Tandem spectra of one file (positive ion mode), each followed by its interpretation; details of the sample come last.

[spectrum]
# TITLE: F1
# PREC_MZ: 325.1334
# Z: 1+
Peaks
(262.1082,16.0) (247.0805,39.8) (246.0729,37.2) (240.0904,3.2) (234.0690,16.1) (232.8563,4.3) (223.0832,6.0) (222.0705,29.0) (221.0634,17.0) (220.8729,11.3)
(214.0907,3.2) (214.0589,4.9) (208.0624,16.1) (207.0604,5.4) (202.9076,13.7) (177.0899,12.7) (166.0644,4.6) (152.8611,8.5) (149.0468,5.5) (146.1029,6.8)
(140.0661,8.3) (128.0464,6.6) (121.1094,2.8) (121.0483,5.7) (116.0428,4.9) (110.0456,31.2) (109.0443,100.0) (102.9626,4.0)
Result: Tentative composition C19H18FN2O2+. Retention time: 1022 s.

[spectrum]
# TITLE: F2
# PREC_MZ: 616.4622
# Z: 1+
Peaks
(581.2769,2.1) (565.2280,2.0) (372.8233,3.3) (334.1169,2.0) (325.1279,2.1) (301.1845,2.2) (292.1028,2.5) (283.0357,4.3) (271.1516,5.6) (261.0320,2.1)
(257.1220,2.4) (243.1325,3.9) (233.1731,2.1) (229.0996,2.6) (223.1536,2.0) (221.1241,2.0) (207.1643,2.0) (176.1346,3.9) (175.1317,3.6) (169.0645,2.1)
(157.1243,2.7) (146.1159,2.7) (127.0741,2.8) (118.0940,8.2) (117.0908,100.0)[C6H13O2+] (115.0748,24.8)[C6H11O2+] (101.0951,3.3)
Result: Tentatively PPG (10), CC(O)COC(C)COC(C)COC(C)COC(C)COC(C)COC(C)COC(C)COC(C)COC(C)CO or a related isomer (C30H62O11, [M+NH4]+). Retention time: 2054 s.
Candidates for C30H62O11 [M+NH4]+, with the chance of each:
  PPG (10), CC(O)COC(C)COC(C)COC(C)COC(C)COC(C)COC(C)COC(C)COC(C)COC(C)CO: 0.21
  not listed: 0.79

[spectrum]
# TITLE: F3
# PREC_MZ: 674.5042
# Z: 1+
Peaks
(339.1796,2.0) (333.1416,2.2) (325.1228,2.0) (175.1319,10.4)[C9H19O3+] (140.0716,2.3) (118.0945,6.7) (117.0912,100.0)[C6H13O2+] (115.0739,17.5) (101.0962,6.1)[C6H13O+]
Result: [M+NH4]+ of C33H68O12; best candidate, uncertain: PPG (11), CC(O)COC(C)COC(C)COC(C)COC(C)COC(C)COC(C)COC(C)COC(C)COC(C)COC(C)CO. Retention time: 2067 s.
Candidates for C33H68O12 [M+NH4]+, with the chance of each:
  PPG (11), CC(O)COC(C)COC(C)COC(C)COC(C)COC(C)COC(C)COC(C)COC(C)COC(C)COC(C)CO: 0.67
  not listed: 0.33

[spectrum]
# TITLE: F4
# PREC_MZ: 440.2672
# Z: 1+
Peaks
(415.1983,3.7) (227.1418,2.2) (221.1269,2.6) (211.1019,2.3) (185.1519,2.2) (185.0952,2.4) (181.9789,4.1) (180.9797,11.2)[C4H5O6S+] (168.0952,2.2) (162.9707,4.8)
(159.1201,2.6) (145.1001,5.4) (140.1037,2.8) (135.0390,3.0) (134.9733,50.2) (133.0999,3.1) (119.0838,5.3) (117.0185,28.0)[C4H5O4+] (113.0602,2.4) (109.1003,5.4)[C8H13+]
(107.0846,4.7)[C8H11+] (103.0331,2.6) (102.0269,4.5) (101.0227,100.0)[C4H5O3+] (100.0111,15.8)
Result: [M+NH4]+ of C20H38O7S; best candidate, uncertain: Docusate, CCCCC(CC)COC(=O)CC(C(=O)OCC(CC)CCCC)S(=O)(=O)O. Retention time: 2076 s.
Candidates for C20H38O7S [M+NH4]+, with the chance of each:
  Docusate, CCCCC(CC)COC(=O)CC(C(=O)OCC(CC)CCCC)S(=O)(=O)O: 0.62
  not listed: 0.38

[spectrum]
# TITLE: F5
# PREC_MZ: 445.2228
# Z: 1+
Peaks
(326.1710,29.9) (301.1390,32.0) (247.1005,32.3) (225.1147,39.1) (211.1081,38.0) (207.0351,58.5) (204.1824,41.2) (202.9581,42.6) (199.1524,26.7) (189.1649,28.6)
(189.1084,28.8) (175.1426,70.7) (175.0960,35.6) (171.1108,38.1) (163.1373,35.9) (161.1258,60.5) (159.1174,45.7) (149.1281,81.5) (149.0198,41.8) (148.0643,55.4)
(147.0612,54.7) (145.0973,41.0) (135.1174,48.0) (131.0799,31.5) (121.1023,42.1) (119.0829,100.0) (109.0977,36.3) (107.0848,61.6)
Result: Tentative composition C25H33O7+. This scan alone may not settle the call. Some main peaks are unassigned, so the spectrum may be mixed. Retention time: 2082 s.

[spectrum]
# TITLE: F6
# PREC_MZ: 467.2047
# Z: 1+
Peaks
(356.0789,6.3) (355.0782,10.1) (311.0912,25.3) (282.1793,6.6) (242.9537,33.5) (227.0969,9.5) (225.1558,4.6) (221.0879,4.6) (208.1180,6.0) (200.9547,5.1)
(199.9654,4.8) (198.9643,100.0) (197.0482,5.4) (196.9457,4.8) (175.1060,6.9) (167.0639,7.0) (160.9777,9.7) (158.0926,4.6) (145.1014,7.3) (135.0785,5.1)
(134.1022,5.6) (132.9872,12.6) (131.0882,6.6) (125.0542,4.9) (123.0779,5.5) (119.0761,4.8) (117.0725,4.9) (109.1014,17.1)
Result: Tentative composition C25H32NaO7+. Another ion of the same compound would help confirm this. Some main peaks are unassigned, so the spectrum may be mixed. Retention time: 2084 s.

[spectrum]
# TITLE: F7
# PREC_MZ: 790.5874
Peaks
(649.5149,2.1) (325.1262,3.7) (233.1762,4.7) (184.0734,21.3)[C9H12O4+•] (175.1351,13.8)[C12H17N+•] (164.0095,3.0) (124.9984,2.1) (120.9684,2.9) (118.0934,5.7) (117.0906,100.0)[C6H13O2+]
(115.0751,12.8)[C6H11O2+] (109.1036,2.2) (101.0951,5.0)[C6H13O+]
Result: [M+NH4]+ of C39H80O14, probably CC(O)COC(C)COC(C)COC(C)COC(C)COC(C)COC(C)COC(C)COC(C)COC(C)COC(C)COC(C)COC(C)CO. Class: Organooxygen compounds. Retention time: 2103 s.
Candidates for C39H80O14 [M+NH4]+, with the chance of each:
  CC(O)COC(C)COC(C)COC(C)COC(C)COC(C)COC(C)COC(C)COC(C)COC(C)COC(C)COC(C)COC(C)CO: 0.70
  not listed: 0.30

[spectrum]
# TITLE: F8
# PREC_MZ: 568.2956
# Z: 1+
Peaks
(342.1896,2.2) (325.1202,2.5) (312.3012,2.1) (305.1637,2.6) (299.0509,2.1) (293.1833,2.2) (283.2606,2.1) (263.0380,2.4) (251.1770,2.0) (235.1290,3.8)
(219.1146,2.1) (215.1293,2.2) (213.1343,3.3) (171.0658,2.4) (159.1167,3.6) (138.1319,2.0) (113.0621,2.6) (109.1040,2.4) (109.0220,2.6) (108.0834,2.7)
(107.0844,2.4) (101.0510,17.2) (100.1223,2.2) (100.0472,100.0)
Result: Tentative composition C25H46NO13+. The call may need more than this one scan. Some main peaks are unassigned, so the spectrum may be mixed. Retention time: 2112 s.

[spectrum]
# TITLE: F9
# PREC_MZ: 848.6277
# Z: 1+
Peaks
(597.4863,2.2) (309.2734,3.3) (234.1770,2.2) (233.1708,4.7) (199.1336,3.8) (176.1339,2.2) (175.1317,15.6) (155.1082,2.3) (146.9798,5.0) (119.0993,2.1)
(118.0932,4.5) (117.0906,100.0)[C6H13O2+] (115.0734,15.3) (101.0947,6.2)
Result: [M+NH4]+ of C42H86O15, probably CC(O)COC(C)COC(C)COC(C)COC(C)COC(C)COC(C)COC(C)COC(C)COC(C)COC(C)COC(C)COC(C)COC(C)CO. Retention time: 2118 s.
Candidates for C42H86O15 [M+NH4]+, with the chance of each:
  CC(O)COC(C)COC(C)COC(C)COC(C)COC(C)COC(C)COC(C)COC(C)COC(C)COC(C)COC(C)COC(C)COC(C)CO: 0.74
  not listed: 0.26

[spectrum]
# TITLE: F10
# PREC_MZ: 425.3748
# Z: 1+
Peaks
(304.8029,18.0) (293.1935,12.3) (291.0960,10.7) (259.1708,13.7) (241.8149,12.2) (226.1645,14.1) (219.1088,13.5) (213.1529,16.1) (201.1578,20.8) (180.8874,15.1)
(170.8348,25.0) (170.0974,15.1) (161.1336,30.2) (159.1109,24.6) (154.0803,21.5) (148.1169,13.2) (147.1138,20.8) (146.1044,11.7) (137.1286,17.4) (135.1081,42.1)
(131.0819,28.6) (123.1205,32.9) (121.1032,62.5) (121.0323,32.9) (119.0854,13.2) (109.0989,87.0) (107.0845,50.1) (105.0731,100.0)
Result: Tentative composition C30H49O+. This scan alone may not settle the call. Some main peaks are unassigned, so the spectrum may be mixed. Retention time: 2287 s.

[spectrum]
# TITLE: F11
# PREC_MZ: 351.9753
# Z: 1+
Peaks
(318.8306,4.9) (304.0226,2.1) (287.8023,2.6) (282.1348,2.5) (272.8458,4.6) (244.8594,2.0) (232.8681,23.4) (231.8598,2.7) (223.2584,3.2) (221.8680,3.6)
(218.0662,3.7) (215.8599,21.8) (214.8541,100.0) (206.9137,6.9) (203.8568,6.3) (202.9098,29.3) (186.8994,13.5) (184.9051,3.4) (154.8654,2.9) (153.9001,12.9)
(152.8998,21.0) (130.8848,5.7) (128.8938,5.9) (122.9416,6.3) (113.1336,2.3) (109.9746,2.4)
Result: Likely inorganic or metal-containing ion. Retention time: 2352 s.

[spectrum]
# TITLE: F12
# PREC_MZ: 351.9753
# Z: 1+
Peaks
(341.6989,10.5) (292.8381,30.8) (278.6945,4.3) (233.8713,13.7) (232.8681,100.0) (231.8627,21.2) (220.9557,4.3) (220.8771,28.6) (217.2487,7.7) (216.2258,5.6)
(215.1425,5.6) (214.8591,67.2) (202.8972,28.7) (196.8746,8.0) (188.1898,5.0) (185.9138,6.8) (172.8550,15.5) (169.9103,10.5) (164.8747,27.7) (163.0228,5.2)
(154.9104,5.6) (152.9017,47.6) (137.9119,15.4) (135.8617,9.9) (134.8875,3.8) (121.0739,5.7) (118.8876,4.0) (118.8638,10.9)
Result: Likely inorganic or metal-containing ion. Retention time: 2486 s.

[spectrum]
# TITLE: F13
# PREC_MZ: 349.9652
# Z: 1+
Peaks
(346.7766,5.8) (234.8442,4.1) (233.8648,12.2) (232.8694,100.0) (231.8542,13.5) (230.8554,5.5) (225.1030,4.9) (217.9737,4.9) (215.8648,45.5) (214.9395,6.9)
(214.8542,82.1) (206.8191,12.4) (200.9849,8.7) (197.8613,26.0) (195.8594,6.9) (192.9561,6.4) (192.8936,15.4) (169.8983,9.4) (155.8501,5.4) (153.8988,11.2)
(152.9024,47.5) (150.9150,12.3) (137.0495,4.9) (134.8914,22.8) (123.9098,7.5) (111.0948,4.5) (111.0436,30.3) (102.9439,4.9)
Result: Likely inorganic or metal-containing ion. Retention time: 2489 s.

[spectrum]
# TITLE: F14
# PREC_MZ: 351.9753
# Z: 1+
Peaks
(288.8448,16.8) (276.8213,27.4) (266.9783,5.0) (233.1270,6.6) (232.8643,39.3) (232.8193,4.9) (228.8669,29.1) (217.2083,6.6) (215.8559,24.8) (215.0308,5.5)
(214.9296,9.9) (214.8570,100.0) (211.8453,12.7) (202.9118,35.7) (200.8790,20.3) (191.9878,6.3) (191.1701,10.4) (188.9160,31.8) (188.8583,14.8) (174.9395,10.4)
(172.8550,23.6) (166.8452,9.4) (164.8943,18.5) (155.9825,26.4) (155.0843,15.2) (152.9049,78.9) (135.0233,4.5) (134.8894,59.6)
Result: Likely inorganic or metal-containing ion. Retention time: 2531 s.

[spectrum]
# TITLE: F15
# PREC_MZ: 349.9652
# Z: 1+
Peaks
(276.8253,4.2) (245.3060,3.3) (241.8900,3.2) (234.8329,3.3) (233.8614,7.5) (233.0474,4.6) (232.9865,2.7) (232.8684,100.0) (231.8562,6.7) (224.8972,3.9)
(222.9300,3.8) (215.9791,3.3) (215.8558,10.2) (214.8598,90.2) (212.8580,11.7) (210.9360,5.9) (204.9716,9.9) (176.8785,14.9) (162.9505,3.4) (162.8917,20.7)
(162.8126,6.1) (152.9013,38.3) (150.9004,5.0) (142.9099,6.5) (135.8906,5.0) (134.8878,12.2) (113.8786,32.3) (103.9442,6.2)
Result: Likely inorganic or metal-containing ion. Retention time: 2534 s.

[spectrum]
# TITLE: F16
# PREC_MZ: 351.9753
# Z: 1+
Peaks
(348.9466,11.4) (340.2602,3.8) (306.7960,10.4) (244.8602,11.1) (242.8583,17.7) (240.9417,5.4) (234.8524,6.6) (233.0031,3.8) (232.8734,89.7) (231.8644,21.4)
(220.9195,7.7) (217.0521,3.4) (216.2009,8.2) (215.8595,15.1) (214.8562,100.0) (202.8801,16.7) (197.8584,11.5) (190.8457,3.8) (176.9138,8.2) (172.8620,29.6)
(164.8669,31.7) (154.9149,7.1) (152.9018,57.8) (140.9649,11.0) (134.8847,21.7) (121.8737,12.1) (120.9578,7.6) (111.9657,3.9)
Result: Likely inorganic or metal-containing ion. Retention time: 2579 s.

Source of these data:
Organism: Homo sapiens
MS platform: 6530 QTOF
Time: 0 h
Data set: sildenafil human invitro metabolites as time
Repository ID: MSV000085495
